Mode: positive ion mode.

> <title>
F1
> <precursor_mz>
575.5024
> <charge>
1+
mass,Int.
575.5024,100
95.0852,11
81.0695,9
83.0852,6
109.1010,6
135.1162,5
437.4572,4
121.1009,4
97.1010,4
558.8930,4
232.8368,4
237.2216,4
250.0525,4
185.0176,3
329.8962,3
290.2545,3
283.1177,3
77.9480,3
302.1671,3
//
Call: Ion formula probably C37H67O4+. Elutes at 12.4 min. Energy setting: 35.
Fragment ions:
- 81.0695 = C6H9+
- 83.0852 = C6H11+
- 95.0852 = C7H11+
- 97.1010 = C7H13+
- 109.1010 = C8H13+
- 121.1009 = C9H13+
- 135.1162 = C10H15+
- 575.5024 = C37H67O4+ (precursor)

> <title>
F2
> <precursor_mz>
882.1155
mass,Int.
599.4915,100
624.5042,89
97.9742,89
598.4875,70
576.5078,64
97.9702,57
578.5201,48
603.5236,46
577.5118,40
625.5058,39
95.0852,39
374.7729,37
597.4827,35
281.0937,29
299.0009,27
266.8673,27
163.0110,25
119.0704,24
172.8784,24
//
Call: By mass alone: 119.0704 C5H11O3+, 95.0852 C7H11+. Elutes at 12.4 min. Energy setting: 35.

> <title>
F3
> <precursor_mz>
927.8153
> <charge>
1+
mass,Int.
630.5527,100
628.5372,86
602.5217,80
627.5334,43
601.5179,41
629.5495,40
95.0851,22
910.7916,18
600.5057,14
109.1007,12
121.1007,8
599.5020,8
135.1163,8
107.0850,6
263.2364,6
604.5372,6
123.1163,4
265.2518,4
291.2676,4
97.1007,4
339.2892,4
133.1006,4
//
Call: Composition C59H108NO6+; not identified further. What was isolated is the M+1 isotope of that ion. Elutes at 12.4 min. Energy setting: 35.

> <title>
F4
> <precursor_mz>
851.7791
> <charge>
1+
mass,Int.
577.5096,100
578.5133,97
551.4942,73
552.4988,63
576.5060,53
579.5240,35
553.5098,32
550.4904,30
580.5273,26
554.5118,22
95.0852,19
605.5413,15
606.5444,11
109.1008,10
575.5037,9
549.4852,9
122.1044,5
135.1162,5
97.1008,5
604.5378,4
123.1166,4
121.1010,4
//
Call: Composition C52H103N2O6+; not identified further. Another ion of the same compound would help confirm this. Elutes at 12.5 min. Energy setting: 35.
Fragment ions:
- 95.0852 = C7H11+
- 97.1008 = C7H13+
- 109.1008 = C8H13+
- 123.1166 = C9H15+
- 135.1162 = C10H15+
- 549.4852 = C35H65O4+
- 552.4988 = C34H66NO4+
- 554.5118 = C34H68NO4+
- 578.5133 = C36H68NO4+
- 580.5273 = C36H70NO4+
- 606.5444 = C38H72NO4+

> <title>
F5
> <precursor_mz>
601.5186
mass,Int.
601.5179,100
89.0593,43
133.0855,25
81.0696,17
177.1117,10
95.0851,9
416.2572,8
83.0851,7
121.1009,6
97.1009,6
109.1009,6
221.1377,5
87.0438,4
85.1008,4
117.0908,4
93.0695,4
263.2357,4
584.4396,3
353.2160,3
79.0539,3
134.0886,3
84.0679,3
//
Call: Ion formula probably C39H69O4+. Elutes at 12.5 min. Energy setting: 35.
Fragment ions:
- 79.0539 = C6H7+
- 81.0696 = C6H9+
- 83.0851 = C6H11+
- 85.1008 = C6H13+
- 87.0438 = C4H7O2+
- 93.0695 = C7H9+
- 95.0851 = C7H11+
- 97.1009 = C7H13+
- 109.1009 = C8H13+
- 117.0908 = C6H13O2+
- 121.1009 = C9H13+
- 263.2357 = C18H31O+
- 601.5179 = C39H69O4+ (precursor)

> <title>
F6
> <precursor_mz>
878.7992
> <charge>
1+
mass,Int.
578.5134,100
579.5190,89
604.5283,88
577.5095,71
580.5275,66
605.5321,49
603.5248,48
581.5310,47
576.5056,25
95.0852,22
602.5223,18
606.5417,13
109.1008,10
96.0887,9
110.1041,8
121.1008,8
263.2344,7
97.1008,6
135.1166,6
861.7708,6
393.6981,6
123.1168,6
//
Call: By mass alone: 135.1166 C10H15+, 123.1168 C9H15+, 121.1008 C9H13+, 109.1008 C8H13+, 97.1008 C7H13+, 95.0852 C7H11+. Elutes at 12.5 min. Energy setting: 35.

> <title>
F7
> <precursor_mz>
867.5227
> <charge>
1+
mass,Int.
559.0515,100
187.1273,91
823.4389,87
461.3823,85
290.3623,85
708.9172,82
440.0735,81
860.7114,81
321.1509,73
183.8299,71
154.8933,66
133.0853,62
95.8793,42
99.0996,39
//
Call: Ion formula probably C48H76NaO12+. A better scan would help confirm this. Much of the strong signal is not assigned to this ion. Elutes at 12.5 min. Energy setting: 35.

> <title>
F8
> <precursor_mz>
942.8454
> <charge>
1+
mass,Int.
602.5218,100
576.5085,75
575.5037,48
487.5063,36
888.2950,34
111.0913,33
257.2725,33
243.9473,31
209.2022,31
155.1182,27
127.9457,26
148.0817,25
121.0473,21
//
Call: Ion formula probably C60H112NO6+. Elutes at 12.5 min. Energy setting: 35.

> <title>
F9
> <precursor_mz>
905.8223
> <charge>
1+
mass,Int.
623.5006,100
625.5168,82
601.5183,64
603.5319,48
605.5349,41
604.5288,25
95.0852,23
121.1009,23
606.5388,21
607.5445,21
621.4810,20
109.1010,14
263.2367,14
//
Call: Ion formula probably C56H109N2O6+. Another ion of the same compound would help confirm this. The spectrum may be mixed. Elutes at 12.5 min. Energy setting: 35.

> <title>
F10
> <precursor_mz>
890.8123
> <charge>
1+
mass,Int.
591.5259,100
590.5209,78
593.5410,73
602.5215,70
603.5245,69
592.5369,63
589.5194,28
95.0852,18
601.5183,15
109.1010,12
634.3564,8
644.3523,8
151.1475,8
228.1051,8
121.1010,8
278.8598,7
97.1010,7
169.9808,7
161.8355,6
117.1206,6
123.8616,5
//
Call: Composition C56H108NO6+; not identified further. Elutes at 12.5 min. Energy setting: 35.

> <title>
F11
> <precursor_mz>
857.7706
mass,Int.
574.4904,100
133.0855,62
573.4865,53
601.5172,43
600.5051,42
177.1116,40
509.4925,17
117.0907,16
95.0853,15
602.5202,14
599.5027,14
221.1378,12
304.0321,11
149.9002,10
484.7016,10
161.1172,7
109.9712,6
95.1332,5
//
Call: By mass alone: 161.1172 C8H17O3+, 133.0855 C6H13O3+, 117.0907 C6H13O2+, 95.0853 C7H11+. Often a marker: 133.0855 (polyethylene glycol unit); isomers are possible. Elutes at 12.6 min. Energy setting: 35.

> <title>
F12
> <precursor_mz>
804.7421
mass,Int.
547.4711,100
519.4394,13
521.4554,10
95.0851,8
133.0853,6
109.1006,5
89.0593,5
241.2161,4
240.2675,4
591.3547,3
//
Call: Ion C51H98NO5+, likely [M+NH4]+ of C51H94O5; structure open. Likely class: Glycerolipids. Elutes at 12.6 min. Energy setting: 35.
Fragment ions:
- 95.0851 = C7H11+
- 109.1006 = C8H13+
- 241.2161 = C15H29O2+
- 519.4394 = C33H59O4+
- 521.4554 = C33H61O4+
- 547.4711 = C35H63O4+

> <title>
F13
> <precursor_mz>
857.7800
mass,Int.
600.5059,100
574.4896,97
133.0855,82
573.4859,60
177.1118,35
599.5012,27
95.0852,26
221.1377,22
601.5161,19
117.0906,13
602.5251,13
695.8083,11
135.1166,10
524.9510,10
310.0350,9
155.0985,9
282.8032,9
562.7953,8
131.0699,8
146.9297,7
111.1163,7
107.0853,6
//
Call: Ion formula probably C55H102NO5+. What was isolated is the M+1 isotope of that ion. The spectrum may be mixed. Elutes at 12.6 min. Energy setting: 35.

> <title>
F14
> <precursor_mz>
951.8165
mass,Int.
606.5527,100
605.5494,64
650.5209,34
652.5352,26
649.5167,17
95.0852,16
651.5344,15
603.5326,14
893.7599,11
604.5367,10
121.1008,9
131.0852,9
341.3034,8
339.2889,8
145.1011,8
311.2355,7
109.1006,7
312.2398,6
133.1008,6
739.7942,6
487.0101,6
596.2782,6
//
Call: Composition C61H108NO6+; not identified further. What was isolated is the M+1 isotope of that ion. Elutes at 12.6 min. Energy setting: 35.

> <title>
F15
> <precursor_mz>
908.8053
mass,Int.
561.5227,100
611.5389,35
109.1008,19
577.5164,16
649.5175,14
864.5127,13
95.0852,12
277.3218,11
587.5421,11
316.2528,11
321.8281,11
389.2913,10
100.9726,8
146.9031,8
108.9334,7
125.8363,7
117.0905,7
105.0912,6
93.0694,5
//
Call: Ion C59H106NO5+, likely [M+NH4]+ of C59H102O5; structure open. A better scan would help confirm this. The spectrum may be mixed. Elutes at 12.6 min. Energy setting: 35.
Fragment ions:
- 93.0694 = C7H9+
- 95.0852 = C7H11+
- 105.0912 = C5H13O2+
- 109.1008 = C8H13+
- 117.0905 = C6H13O2+
- 561.5227 = C37H69O3+
- 577.5164 = C37H69O4+
- 587.5421 = C42H69N+•
- 611.5389 = C41H71O3+

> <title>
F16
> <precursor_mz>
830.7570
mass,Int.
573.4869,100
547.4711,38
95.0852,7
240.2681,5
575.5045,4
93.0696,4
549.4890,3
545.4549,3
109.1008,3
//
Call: Ion formula probably C53H100NO5+. Elutes at 12.6 min. Energy setting: 35.
Fragment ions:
- 95.0852 = C7H11+
- 240.2681 = C16H34N+
- 547.4711 = C35H63O4+
- 573.4869 = C37H65O4+

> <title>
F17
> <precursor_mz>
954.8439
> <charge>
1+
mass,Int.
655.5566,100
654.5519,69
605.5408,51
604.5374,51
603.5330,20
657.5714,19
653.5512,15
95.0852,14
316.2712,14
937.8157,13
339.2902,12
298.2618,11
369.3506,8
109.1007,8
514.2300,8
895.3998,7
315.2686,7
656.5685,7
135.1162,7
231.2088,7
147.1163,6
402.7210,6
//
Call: Composition C61H112NO6+; not identified further. Elutes at 12.6 min. Energy setting: 35.

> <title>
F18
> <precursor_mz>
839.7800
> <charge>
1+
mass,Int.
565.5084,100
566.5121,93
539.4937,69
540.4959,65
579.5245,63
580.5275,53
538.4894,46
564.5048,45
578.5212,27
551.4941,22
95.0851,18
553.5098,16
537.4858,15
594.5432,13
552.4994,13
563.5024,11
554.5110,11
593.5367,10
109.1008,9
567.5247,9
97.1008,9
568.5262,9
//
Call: Composition C51H103N2O6+; not identified further. Another ion of the same compound would help confirm this. Elutes at 12.6 min. Energy setting: 35.

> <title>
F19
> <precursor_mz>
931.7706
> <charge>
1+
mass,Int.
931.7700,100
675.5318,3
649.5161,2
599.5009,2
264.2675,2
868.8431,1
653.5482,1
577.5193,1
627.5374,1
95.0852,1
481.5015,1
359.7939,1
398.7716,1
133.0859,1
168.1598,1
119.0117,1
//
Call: Ion formula probably C59H104NaO6+. Elutes at 12.6 min. Energy setting: 35.
Fragment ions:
- 95.0852 = C7H11+
- 577.5193 = C37H69O4+
- 675.5318 = C43H72NaO4+
- 931.7700 = C59H104NaO6+ (precursor)

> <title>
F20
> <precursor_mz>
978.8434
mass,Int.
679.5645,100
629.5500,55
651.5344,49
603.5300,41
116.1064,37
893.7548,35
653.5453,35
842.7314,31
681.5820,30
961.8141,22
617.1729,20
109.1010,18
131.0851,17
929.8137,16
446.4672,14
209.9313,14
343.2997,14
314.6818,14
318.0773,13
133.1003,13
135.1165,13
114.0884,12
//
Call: Ion formula probably C63H112NO6+. Likely class: Glycerolipids. Elutes at 12.7 min. Energy setting: 35.
Fragment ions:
- 109.1010 = C8H13+
- 131.0851 = C10H11+
- 133.1003 = C10H13+
- 135.1165 = C10H15+
- 343.2997 = C24H39O+
- 629.5500 = C41H73O4+
- 651.5344 = C43H71O4+
- 679.5645 = C45H75O4+
- 681.5820 = C45H77O4+
- 842.7314 = C54H98O6+•
- 893.7548 = C58H101O6+ (loss of C5H11N)
- 929.8137 = C62H107NO4+•

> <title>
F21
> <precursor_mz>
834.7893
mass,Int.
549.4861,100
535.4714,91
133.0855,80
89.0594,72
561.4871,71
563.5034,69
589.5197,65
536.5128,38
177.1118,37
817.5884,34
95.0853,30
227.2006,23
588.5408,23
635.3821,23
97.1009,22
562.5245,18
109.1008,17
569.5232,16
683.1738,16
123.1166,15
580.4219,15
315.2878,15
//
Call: Ion formula probably C53H104NO5+. The spectrum may be mixed. Elutes at 12.7 min. Energy setting: 35.
Fragment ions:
- 95.0853 = C7H11+
- 97.1009 = C7H13+
- 109.1008 = C8H13+
- 123.1166 = C9H15+
- 227.2006 = C14H27O2+
- 315.2878 = C19H39O3+
- 535.4714 = C34H63O4+
- 549.4861 = C35H65O4+
- 563.5034 = C36H67O4+

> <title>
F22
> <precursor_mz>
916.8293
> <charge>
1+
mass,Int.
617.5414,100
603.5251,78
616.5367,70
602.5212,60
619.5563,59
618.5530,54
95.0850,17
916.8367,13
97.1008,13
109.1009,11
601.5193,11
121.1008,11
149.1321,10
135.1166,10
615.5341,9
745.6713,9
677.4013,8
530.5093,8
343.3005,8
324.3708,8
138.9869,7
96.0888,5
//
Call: Composition C58H110NO6+; not identified further. Elutes at 12.7 min. Energy setting: 35.

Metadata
Acquired on: Obitrap ID-X Tribrid
Method: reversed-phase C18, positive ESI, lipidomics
Run type: pooled QC
Run details: material: Bone
Data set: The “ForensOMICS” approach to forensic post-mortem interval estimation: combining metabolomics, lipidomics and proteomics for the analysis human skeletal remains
